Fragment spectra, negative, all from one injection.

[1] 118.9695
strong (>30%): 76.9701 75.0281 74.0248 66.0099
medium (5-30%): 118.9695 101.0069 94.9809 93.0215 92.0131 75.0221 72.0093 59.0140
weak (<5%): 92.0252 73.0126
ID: Likely inorganic or metal-containing ion. This scan alone may not settle the call. The spectrum may be mixed. tR 4.1 min. Collision energy 40.

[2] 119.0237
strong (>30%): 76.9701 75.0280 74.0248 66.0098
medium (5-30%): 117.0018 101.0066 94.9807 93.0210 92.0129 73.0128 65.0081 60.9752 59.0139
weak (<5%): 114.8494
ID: By mass alone: 74.0248 C2H4NO2-, 59.0139 C2H3O2-. Often a marker: 74.0248 (glycinate); isomers are possible. No formula scored well. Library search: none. The spectrum may be mixed. tR 4.2 min. Collision energy 40.

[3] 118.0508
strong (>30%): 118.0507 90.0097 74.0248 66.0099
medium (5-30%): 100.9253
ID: Likely threonine, CC(O)C(N)C(=O)O or a close isomer (C4H9NO3, [M-H]-). The spectrum may be mixed. tR 4.1 min. Collision energy 25.

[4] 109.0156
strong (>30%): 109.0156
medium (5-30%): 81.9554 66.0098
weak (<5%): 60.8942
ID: C3HN4O-; most likely C3H2N4O as [M-H]-. No structure assigned. tR 4.1 min. Collision energy 40.

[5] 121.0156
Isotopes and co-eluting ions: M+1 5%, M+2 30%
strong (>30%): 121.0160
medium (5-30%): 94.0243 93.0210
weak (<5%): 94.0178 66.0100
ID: Best ion formula, uncertain: C4HN4O-. tR 4.1 min. Collision energy 40.

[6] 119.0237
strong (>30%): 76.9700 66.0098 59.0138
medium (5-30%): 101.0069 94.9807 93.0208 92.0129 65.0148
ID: By mass alone: 59.0138 C2H3O2-. No formula scored well. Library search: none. The spectrum may be mixed. tR 4.1 min. Collision energy 40.

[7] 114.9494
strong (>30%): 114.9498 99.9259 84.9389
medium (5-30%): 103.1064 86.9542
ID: Likely inorganic or metal-containing ion. tR 4.1 min. Collision energy 40.

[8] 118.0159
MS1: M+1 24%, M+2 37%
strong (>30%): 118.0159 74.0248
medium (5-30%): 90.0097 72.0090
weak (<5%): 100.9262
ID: By mass alone: 74.0248 C2H4NO2-, 72.0090 C2H2NO2-. Often a marker: 74.0248 (glycinate); isomers are possible. No formula scored well. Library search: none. tR 4.1 min. Collision energy 40.

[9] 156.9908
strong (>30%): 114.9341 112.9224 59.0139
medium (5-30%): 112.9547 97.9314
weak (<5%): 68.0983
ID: Losses from the precursor: H3PO4 to 59.0139. By mass alone: 59.0139 C2H3O2-. No formula scored well. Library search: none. The spectrum may be mixed. tR 4.0 min. Collision energy 40.

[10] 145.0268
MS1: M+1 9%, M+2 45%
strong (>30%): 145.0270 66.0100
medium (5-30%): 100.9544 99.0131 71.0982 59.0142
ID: Composition C5HN6-; not identified further. This scan alone may not settle the call. tR 4.2 min. Collision energy 40.

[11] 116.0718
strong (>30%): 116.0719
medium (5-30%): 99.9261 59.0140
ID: Composition C5H10NO2-; not identified further. This scan alone may not settle the call. tR 4.1 min. Collision energy 30.

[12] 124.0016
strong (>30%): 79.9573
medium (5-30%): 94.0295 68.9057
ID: Likely inorganic or metal-containing ion. This scan alone may not settle the call. tR 4.1 min. Collision energy 40.

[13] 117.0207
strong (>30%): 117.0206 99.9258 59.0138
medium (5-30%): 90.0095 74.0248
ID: Likely inorganic or metal-containing ion. This scan alone may not settle the call. The spectrum may be mixed. tR 4.2 min. Collision energy 40.

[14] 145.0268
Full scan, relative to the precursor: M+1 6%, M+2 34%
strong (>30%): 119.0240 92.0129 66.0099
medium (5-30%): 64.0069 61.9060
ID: Best ion formula, uncertain: C5HN6-. May be an in-source fragment. tR 4.1 min. Collision energy 40.
Peaks:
- 64.0069 C3N2-•

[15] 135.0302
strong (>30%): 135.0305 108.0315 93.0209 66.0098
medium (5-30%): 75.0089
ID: Composition C4H7O5-; not identified further. The spectrum may be mixed. tR 4.1 min. Collision energy 10.

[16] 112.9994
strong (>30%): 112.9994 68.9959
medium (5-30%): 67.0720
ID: Best ion formula, uncertain: C3HN2O3-. This scan alone may not settle the call. tR 4.1 min. Collision energy 40.

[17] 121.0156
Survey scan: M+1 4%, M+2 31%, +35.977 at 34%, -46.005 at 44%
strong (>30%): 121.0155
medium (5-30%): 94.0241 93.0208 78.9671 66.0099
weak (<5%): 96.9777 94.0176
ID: Best ion formula, uncertain: C4HN4O-. This scan alone may not settle the call. tR 4.0 min. Collision energy 40.

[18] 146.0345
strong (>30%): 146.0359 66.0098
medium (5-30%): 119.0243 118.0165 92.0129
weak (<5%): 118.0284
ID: Best ion formula, uncertain: C7H4N3O-. tR 4.0 min. Collision energy 40.

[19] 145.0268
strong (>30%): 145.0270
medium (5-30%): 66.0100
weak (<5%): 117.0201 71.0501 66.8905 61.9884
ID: Best ion formula, uncertain: C5HN6-. May be an in-source fragment. tR 4.0 min. Collision energy 40.

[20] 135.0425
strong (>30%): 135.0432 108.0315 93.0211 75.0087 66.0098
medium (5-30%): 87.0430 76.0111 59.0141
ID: C4H3N6-; most likely C4H4N6 as [M-H]-. No structure assigned. tR 4.1 min. Collision energy 40.

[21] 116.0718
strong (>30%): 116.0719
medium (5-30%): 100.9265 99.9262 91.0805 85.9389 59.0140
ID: Best ion formula, uncertain: C5H10NO2-. tR 4.1 min. Collision energy 30.

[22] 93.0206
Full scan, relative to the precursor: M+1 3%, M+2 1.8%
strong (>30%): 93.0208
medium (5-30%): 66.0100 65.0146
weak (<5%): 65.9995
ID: C3HN4-; most likely C3H2N4 as [M-H]-. No structure assigned. tR 4.0 min. Collision energy 40.

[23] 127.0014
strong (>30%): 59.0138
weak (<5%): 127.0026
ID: Best ion formula, uncertain: C3H4NaO4-. Another ion of the same compound would help confirm this. tR 4.1 min. Collision energy 40.
Peaks:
- 59.0138 C2H3O2- (CHNaO2 lost)
- 127.0026 C3H4NaO4- precursor

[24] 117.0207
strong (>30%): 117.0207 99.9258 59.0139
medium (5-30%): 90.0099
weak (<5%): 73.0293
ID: Likely inorganic or metal-containing ion. This scan alone may not settle the call. The spectrum may be mixed. tR 4.1 min. Collision energy 40.

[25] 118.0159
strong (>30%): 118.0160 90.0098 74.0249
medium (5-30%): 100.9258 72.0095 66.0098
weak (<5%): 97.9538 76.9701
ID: By mass alone: 74.0249 C2H4NO2-, 72.0095 C2H2NO2-. Often a marker: 74.0249 (glycinate); isomers are possible. No formula scored well. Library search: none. The spectrum may be mixed. tR 4.0 min. Collision energy 40.

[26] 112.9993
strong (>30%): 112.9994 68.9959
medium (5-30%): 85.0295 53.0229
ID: C3HN2O3-; most likely C3H2N2O3 as [M-H]-. No structure assigned. tR 4.0 min. Collision energy 40.

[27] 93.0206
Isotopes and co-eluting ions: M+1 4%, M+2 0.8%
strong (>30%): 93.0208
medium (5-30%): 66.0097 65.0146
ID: C3HN4-; most likely C3H2N4 as [M-H]-. No structure assigned. tR 4.1 min. Collision energy 40.

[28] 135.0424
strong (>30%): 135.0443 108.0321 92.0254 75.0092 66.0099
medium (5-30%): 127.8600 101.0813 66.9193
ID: C4H3N6-; most likely C4H4N6 as [M-H]-. No structure assigned. The spectrum may be mixed. tR 4.0 min. Collision energy 40.

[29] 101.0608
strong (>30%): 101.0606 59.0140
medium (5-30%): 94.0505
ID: Composition C5H9O2-; not identified further. This scan alone may not settle the call. tR 4.0 min. Collision energy 50.
Peaks:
- 59.0140 C2H3O2- (C3H6 lost)
- 101.0606 C5H9O2- precursor
Possible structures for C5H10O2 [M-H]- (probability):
- 1,2-dimethylcyclopropane-1,2-diol, CC1(O)CC1(C)O: 12%
- pent-3-ene-2,3-diol, CC=C(O)C(C)O: 4%
- none of these: 84%

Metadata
MS platform: Thermo Orbitrap Exploris 120
Run type: pooled QC
Run details: material: Colon; chromatography: HILIC; Atlantis Premier BEH Z-HILIC Column (2.1 × 100 mm, 1.7 μm)
Data set: Metabolic Flux Analysis of Glycolysis and the Pentose Phosphate Pathway Using U-¹³C-Glucose Stable Isotope Tracing in WT type and TIGAR-knockout HIEC-6 cells
Repository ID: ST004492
